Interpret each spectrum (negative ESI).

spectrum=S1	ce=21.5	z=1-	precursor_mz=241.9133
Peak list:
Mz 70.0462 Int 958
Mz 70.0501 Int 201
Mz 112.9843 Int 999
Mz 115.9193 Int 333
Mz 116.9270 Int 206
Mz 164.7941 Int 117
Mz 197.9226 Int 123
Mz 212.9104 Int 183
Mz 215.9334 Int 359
Reads as inorganic or metal-containing ion. Confidence 0.80. RT 0.7 min.

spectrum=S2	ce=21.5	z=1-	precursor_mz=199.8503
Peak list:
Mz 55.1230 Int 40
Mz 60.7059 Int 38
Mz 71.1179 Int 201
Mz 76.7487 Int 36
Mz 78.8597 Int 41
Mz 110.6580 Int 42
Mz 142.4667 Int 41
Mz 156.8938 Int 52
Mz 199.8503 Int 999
Reads as inorganic or metal-containing ion. This scan alone may not settle the call. Confidence 0.78. RT 0.8 min.

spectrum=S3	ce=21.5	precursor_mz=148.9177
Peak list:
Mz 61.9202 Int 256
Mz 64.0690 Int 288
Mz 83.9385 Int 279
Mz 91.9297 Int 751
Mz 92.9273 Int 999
Reads as inorganic or metal-containing ion. Confidence 0.65. RT 0.6 min.

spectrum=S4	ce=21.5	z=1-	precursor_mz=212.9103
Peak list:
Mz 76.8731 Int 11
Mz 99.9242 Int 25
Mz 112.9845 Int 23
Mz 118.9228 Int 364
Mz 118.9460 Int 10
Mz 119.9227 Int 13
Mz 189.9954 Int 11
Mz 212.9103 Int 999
Reads as inorganic or metal-containing ion. Confidence 0.80. RT 0.7 min.

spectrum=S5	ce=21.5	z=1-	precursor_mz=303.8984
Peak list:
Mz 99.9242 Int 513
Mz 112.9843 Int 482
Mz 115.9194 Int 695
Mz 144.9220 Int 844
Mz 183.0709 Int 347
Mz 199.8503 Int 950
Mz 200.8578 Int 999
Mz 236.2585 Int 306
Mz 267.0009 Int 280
Reads as inorganic or metal-containing ion. Confidence 0.80. RT 0.7 min.

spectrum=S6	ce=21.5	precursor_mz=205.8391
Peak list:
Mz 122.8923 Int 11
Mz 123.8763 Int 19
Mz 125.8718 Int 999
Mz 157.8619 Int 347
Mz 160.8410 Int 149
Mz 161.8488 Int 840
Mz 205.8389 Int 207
Reads as inorganic or metal-containing ion. Confidence 0.80. RT 0.8 min.

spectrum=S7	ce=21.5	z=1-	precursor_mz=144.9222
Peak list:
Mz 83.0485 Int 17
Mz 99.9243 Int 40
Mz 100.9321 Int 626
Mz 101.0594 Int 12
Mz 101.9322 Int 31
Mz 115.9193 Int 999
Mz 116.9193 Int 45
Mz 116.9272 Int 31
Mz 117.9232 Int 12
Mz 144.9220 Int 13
Reads as inorganic or metal-containing ion. Confidence 0.80. RT 0.7 min.

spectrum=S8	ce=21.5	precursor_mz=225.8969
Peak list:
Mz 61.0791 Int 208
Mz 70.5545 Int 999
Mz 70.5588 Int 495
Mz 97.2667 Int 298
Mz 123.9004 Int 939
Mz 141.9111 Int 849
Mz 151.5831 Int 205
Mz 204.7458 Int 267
Reads as inorganic or metal-containing ion. This scan alone may not settle the call. Confidence 0.78. RT 0.8 min.

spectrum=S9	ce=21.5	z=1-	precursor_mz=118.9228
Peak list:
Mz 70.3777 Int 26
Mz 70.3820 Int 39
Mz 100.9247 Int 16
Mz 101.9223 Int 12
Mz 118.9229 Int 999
Reads as inorganic or metal-containing ion. This scan alone may not settle the call. Confidence 0.78. RT 0.8 min.

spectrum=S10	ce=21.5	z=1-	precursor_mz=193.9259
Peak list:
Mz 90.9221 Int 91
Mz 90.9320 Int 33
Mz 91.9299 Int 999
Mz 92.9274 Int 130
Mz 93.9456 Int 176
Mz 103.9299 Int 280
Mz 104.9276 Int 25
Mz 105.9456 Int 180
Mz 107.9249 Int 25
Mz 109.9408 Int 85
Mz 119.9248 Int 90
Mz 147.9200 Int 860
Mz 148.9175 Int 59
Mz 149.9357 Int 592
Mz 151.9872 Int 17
Reads as inorganic or metal-containing ion. Confidence 0.80. RT 0.7 min.

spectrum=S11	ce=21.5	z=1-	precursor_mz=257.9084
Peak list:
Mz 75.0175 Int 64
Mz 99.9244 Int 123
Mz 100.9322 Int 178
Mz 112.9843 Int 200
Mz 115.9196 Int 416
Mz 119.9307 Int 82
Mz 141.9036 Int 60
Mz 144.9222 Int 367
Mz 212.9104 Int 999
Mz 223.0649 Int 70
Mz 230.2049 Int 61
Reads as inorganic or metal-containing ion. Confidence 0.80. RT 0.8 min.

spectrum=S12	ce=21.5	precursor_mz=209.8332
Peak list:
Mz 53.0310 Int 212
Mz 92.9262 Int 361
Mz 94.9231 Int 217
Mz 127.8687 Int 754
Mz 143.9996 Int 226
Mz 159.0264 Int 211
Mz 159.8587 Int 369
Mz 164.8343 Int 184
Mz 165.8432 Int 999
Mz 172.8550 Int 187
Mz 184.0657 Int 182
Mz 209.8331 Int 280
Reads as inorganic or metal-containing ion. Confidence 0.80. RT 0.8 min.

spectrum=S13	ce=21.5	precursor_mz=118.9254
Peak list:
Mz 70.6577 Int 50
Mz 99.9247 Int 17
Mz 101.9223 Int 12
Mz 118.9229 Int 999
Reads as inorganic or metal-containing ion. This scan alone may not settle the call. Confidence 0.78. RT 0.8 min.

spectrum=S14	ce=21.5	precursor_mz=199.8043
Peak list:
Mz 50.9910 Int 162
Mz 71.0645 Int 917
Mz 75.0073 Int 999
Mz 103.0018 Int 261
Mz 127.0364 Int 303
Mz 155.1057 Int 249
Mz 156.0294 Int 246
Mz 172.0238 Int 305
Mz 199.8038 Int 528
Reads as inorganic or metal-containing ion. This scan alone may not settle the call. Confidence 0.78. RT 0.8 min.

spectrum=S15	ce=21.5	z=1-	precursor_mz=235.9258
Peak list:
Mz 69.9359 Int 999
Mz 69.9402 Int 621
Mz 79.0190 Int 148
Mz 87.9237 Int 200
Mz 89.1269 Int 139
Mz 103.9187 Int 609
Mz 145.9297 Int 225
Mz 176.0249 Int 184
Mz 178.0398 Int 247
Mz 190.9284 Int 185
Reads as inorganic or metal-containing ion. Confidence 0.80. RT 0.8 min.

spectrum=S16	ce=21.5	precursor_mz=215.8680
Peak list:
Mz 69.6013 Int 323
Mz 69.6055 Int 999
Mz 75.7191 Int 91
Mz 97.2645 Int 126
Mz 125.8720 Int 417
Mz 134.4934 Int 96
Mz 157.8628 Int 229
Reads as inorganic or metal-containing ion. Confidence 0.80. RT 0.8 min.

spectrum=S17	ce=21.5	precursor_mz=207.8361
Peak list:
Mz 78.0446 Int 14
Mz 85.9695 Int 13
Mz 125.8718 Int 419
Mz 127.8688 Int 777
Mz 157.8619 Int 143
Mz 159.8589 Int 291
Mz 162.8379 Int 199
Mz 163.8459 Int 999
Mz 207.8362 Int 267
Reads as inorganic or metal-containing ion. Confidence 0.80. RT 0.8 min.

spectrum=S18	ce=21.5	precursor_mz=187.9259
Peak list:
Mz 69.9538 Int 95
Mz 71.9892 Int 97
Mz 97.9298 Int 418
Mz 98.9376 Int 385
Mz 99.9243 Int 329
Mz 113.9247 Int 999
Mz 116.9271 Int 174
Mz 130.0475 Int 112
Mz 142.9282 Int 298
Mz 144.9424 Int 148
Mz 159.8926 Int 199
Reads as inorganic or metal-containing ion. Confidence 0.80. RT 0.8 min.

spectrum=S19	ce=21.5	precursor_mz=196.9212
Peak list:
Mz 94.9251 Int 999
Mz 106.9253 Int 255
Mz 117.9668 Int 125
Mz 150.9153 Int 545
Reads as inorganic or metal-containing ion. This scan alone may not settle the call. Confidence 0.78. RT 0.7 min.

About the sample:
Source: Solanum lycopersicum
Acquired on: Thermo Q Exactive Plus Orbitrap
Material: roots
Extract: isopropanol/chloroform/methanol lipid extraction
Treatment: control (no waterlogging)
Method: C30 reversed phase, negative mode
Strain: Moneymaker
Sample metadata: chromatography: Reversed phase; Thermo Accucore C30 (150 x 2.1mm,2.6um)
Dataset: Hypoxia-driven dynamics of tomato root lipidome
